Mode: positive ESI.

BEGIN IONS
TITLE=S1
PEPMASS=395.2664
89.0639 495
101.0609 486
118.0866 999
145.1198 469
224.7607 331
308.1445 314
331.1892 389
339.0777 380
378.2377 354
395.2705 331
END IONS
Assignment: Losses from the precursor: NH3 to 378.2377. By mass alone: 118.0866 C5H12NO2+. Eluted at 4.1 min.

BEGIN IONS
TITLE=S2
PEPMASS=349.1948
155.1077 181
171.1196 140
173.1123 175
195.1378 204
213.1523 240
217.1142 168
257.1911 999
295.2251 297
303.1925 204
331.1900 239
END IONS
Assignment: No annotation. Eluted at 4.2 min.

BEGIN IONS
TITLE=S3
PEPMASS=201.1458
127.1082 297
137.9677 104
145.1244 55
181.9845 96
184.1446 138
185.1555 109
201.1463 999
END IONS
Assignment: Composition C11H21O3+; not identified further. A better scan would help confirm this. Eluted at 4.3 min.

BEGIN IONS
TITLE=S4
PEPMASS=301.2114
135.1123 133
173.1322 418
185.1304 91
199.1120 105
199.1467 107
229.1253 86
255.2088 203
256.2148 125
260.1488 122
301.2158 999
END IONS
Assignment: Formula candidates: C15H29N2O4+ 0.37. Eluted at 4.3 min.

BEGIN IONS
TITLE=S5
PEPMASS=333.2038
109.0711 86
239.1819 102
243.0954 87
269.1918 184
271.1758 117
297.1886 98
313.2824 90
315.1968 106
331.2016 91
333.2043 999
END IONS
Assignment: Best ion formula, uncertain: C20H29O4+. Eluted at 4.3 min.

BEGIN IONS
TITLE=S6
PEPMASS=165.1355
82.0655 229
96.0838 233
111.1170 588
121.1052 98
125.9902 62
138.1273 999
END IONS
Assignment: By mass alone: 111.1170 C8H15+. Eluted at 4.3 min.

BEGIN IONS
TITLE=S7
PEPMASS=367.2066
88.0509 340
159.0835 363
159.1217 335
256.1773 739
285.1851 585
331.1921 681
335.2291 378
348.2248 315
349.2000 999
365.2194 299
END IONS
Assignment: Best ion formula, uncertain: C20H31O6+. A better scan would help confirm this. Eluted at 4.3 min.

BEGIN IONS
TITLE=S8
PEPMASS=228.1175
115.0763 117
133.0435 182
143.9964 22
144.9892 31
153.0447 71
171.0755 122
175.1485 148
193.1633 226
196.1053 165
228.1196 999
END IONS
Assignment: Composition C9H19NNaO4+; not identified further. This ion alone may not settle the call. Eluted at 4.4 min.

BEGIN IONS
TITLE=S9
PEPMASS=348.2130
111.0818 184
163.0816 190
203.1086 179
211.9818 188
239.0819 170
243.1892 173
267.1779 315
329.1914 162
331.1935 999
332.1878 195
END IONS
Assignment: Best ion formula, uncertain: C20H30NO4+. A better scan would help confirm this. Eluted at 4.4 min.

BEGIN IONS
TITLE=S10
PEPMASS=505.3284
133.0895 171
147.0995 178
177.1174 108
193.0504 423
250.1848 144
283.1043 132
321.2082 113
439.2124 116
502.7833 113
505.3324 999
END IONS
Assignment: Best ion formula, uncertain: C24H50NaO9+. This ion alone may not settle the call. Eluted at 4.4 min.

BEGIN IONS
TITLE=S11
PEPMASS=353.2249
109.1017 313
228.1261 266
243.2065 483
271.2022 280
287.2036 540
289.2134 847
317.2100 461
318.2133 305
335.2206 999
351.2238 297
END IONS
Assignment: Best ion formula, uncertain: C20H31O5+. What was isolated is the M+2 isotope of that ion. Eluted at 4.5 min.

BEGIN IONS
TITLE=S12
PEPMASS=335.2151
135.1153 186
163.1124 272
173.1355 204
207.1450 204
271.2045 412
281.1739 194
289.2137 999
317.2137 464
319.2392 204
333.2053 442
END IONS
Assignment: No confident match or formula. Eluted at 4.6 min.

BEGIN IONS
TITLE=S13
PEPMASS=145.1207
86.0927 65
89.0601 422
100.0790 57
101.0571 46
103.0771 97 C5H11O2+ loss of C3H6
103.0974 44
103.9984 23
127.1144 42
145.1224 999 precursor
END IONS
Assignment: Best ion formula, uncertain: C8H17O2+. Eluted at 4.6 min.
Structure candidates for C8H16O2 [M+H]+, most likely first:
- octanoate, CCCCCCCC(=O)O, p=0.42
- Methyl heptanoate, CCCCCCC(=O)OC, p=0.04
- something else, p=0.54

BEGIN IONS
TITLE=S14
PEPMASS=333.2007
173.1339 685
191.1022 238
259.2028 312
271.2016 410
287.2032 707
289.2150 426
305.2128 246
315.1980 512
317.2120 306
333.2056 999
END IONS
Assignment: Losses from the precursor: C2H2O3 to 259.2028. Eluted at 4.6 min.

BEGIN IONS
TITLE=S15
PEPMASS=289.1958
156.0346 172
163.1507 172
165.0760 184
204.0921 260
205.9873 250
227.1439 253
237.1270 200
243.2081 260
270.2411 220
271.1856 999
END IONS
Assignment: Losses from the precursor: H2O to 271.1856. Formula candidates: C14H29N2O2S+ 0.27. Eluted at 4.7 min.

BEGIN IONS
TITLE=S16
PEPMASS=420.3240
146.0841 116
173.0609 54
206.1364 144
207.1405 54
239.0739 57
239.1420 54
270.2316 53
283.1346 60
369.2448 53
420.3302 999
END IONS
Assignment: Not annotated. Eluted at 4.7 min.

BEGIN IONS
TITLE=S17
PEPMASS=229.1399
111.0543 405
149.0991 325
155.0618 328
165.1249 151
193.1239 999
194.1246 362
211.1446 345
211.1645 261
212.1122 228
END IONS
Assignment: Losses from the precursor: NH3 to 212.1122, CH2O2 + H2O to 165.1249. Eluted at 4.7 min.

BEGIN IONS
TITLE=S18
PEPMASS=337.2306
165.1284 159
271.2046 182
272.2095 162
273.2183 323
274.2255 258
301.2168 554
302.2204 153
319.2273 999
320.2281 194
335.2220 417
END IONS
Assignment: Best ion formula, uncertain: C20H31O4+. What was isolated is the M+2 isotope of that ion. Eluted at 4.8 min.

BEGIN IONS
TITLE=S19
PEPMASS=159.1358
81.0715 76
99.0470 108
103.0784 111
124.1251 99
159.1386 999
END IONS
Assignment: Best ion formula, uncertain: C9H19O2+. A better scan would help confirm this. Eluted at 5.1 min.

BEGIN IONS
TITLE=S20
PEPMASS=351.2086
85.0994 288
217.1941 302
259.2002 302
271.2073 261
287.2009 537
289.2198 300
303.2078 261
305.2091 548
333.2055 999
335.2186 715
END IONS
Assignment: Losses from the precursor: CH4S to 303.2078. By mass alone: 85.0994 C6H13+. Eluted at 5.1 min.

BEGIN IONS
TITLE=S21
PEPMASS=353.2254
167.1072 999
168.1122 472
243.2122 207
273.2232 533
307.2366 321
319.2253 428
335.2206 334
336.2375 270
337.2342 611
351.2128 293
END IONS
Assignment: Best ion formula, uncertain: C20H31O5+. What was isolated is the M+2 isotope of that ion. Eluted at 5.2 min.

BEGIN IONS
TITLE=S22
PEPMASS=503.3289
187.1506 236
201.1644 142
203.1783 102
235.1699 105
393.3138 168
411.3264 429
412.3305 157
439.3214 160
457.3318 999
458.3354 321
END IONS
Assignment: Formula candidates: C29H47N2O3S+ 0.14. Eluted at 5.5 min.

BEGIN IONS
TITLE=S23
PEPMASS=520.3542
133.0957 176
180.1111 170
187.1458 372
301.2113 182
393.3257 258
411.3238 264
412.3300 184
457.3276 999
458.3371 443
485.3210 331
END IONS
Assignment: Losses from the precursor: H2O + NH3 to 485.3210. By mass alone: 133.0957 C5H13N2O2+. Eluted at 5.5 min.

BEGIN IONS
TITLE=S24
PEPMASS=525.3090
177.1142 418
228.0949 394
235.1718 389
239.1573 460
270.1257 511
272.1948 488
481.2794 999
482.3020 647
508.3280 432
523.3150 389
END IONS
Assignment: Losses from the precursor: HNCO to 482.3020. Eluted at 5.5 min.

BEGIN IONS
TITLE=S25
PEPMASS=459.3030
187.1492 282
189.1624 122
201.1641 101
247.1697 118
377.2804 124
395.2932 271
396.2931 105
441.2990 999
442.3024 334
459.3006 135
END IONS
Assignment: No confident match or formula. Eluted at 5.5 min.

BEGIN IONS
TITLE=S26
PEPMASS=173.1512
89.0577 238
90.9040 79
103.0767 193 C5H11O2+ loss of C5H10
117.0882 102
133.9310 92
137.9580 131
173.1521 999 precursor
END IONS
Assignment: Likely formula C10H20O2 ([M+H]+, ion C10H21O2+). Class: Fatty Acyls. A better scan would help confirm this. Eluted at 5.6 min.
Structure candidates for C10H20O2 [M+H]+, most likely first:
- Methyl nonanoate, CCCCCCCCC(=O)OC, p=0.30
- Capric acid, CCCCCCCCCC(=O)O, p=0.18
- something else, p=0.52

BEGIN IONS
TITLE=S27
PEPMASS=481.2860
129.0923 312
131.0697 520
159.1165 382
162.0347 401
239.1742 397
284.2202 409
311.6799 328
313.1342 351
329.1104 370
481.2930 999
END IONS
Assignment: Best ion formula, uncertain: C28H42NaO5+. This ion alone may not settle the call. Much of the strong signal is not assigned to this ion. Eluted at 5.6 min.

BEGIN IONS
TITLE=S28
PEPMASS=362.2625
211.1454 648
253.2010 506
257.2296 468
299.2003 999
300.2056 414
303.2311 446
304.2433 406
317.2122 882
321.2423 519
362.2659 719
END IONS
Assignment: Unknown. Eluted at 5.6 min.

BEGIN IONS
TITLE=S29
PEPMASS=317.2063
149.0968 71 C10H13O+
173.1334 72 C13H17+
215.1455 77
253.1956 220
254.1980 109
271.2053 249 C17H28NaO+ loss of CH2O2
299.1995 494 C18H28NaO2+ loss of H2O
300.2065 123
315.1966 83
317.2110 999 precursor
END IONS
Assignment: Best ion formula, uncertain: C18H30NaO3+. This spectrum alone may not be enough to confirm it. Eluted at 5.6 min.

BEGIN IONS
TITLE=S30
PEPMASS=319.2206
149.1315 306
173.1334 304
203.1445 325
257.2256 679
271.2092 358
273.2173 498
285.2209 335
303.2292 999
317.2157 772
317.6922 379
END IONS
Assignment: Losses from the precursor: CH2O2 to 273.2173. Eluted at 5.6 min.

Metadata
Sample origin: Homo sapiens
Instrument: maXis
Preparation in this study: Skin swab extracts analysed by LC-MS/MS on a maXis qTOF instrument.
Sample: material: skin swab extract
Data set: skin swabs
